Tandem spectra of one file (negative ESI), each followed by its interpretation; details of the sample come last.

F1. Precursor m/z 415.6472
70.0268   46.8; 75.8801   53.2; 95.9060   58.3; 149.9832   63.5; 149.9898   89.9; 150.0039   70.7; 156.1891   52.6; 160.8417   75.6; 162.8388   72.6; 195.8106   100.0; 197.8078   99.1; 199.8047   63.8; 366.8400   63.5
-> Reads as inorganic or metal-containing ion. (p = 0.65). It comes off at 0.7 min. Collision energy 35.

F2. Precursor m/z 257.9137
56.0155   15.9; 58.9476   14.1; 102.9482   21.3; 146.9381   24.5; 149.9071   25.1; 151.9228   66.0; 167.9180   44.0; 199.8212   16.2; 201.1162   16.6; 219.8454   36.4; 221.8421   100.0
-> Reads as inorganic or metal-containing ion. (p = 0.80) The spectrum may be mixed. It comes off at 1.2 min. Collision energy 35.

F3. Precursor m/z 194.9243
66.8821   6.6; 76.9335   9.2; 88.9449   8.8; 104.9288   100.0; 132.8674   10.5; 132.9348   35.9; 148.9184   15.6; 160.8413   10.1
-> Reads as inorganic or metal-containing ion. (p = 0.80). It comes off at 0.9 min. Collision energy 35.

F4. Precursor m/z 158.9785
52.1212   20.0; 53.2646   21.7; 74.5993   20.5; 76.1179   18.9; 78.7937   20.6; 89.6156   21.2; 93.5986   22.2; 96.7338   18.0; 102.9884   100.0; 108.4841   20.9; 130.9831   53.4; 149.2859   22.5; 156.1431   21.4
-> Likely magnesium adduct ion: MgC3H3O6-. A better scan would help confirm this. (p = 0.84). It comes off at 1.1 min. Collision energy 35.

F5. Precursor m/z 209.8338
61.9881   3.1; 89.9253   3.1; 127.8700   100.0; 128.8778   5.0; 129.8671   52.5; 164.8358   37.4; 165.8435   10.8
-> Reads as inorganic or metal-containing ion. (p = 0.80). It comes off at 0.7 min. Collision energy 35.

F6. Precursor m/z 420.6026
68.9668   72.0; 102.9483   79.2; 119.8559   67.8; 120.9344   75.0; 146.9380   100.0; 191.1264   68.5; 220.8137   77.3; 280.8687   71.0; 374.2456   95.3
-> Reads as inorganic or metal-containing ion. (p = 0.65) The spectrum may be mixed. It comes off at 0.7 min. Collision energy 35.

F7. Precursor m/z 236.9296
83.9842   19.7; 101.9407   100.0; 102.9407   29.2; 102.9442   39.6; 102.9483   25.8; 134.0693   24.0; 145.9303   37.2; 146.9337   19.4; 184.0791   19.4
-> Reads as inorganic or metal-containing ion. (p = 0.65). It comes off at 0.9 min. Collision energy 35.

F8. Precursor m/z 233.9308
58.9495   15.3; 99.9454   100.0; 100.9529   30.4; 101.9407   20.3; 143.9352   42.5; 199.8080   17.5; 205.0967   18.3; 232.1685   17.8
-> Reads as inorganic or metal-containing ion. (p = 0.80). It comes off at 0.9 min. Collision energy 35.

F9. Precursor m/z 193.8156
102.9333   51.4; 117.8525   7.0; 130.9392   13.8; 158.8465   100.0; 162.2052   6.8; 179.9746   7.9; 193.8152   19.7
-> Reads as inorganic or metal-containing ion. (p = 0.80). It comes off at 0.7 min. Collision energy 35.

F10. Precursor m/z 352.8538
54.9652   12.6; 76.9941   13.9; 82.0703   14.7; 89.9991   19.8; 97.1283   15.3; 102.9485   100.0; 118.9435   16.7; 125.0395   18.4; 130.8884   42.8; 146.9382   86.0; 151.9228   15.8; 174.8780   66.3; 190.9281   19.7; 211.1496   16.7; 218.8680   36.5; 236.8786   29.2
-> Reads as inorganic or metal-containing ion. (p = 0.80). It comes off at 1.0 min. Collision energy 35.

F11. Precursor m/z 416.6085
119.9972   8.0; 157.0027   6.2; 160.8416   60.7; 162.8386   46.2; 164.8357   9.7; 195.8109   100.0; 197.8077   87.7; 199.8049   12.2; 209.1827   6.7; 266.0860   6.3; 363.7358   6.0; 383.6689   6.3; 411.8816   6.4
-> Reads as inorganic or metal-containing ion. (p = 0.65). It comes off at 0.7 min. Collision energy 35.

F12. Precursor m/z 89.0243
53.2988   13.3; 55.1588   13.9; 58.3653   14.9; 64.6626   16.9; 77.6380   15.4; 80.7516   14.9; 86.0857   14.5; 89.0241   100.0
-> Best ion formula, uncertain: C3H5O3-. May be an in-source fragment. Some main peaks are unassigned, so the spectrum may be mixed. It comes off at 0.7 min. Collision energy 35.

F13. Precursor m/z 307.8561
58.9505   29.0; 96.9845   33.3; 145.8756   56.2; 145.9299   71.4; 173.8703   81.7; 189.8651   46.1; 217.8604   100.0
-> Reads as inorganic or metal-containing ion. (p = 0.65). It comes off at 0.9 min. Collision energy 35.

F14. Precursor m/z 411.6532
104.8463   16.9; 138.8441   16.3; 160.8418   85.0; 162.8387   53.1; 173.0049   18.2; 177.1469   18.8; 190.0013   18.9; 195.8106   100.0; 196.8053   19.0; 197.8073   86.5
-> Reads as inorganic or metal-containing ion. (p = 0.80). It comes off at 0.7 min. Collision energy 35.

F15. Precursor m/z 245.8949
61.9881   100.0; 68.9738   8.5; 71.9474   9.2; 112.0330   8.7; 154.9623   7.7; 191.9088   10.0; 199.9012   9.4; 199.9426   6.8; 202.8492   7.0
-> Reads as inorganic or metal-containing ion. (p = 0.65). It comes off at 1.4 min. Collision energy 35.

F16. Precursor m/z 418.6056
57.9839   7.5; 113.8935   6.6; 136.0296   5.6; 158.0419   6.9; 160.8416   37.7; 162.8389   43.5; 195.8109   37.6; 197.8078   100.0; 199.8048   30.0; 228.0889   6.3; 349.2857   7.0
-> Reads as inorganic or metal-containing ion. (p = 0.65). It comes off at 0.7 min. Collision energy 35.

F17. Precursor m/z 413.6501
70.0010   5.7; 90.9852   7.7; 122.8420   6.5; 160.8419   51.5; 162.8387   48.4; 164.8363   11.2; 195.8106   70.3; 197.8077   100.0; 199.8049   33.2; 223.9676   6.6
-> Reads as inorganic or metal-containing ion. (p = 0.80). It comes off at 0.7 min. Collision energy 35.

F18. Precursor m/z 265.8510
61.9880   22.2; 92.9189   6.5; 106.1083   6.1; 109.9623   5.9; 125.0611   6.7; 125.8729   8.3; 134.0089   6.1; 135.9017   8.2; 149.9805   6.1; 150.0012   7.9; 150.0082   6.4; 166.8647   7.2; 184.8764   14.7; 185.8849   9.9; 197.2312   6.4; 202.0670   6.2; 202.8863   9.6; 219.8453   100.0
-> Reads as inorganic or metal-containing ion. (p = 0.80). It comes off at 1.0 min. Collision energy 35.

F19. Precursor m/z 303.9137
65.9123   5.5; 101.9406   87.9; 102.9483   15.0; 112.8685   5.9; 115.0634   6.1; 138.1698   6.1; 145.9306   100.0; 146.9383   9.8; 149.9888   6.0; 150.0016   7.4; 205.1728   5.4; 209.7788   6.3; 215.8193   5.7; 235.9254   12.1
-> Reads as inorganic or metal-containing ion. (p = 0.80). It comes off at 1.4 min. Collision energy 35.

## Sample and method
Organism or sample type: Vibrio cholerae
Acquired on: Thermo Fusion Orbitrap
Run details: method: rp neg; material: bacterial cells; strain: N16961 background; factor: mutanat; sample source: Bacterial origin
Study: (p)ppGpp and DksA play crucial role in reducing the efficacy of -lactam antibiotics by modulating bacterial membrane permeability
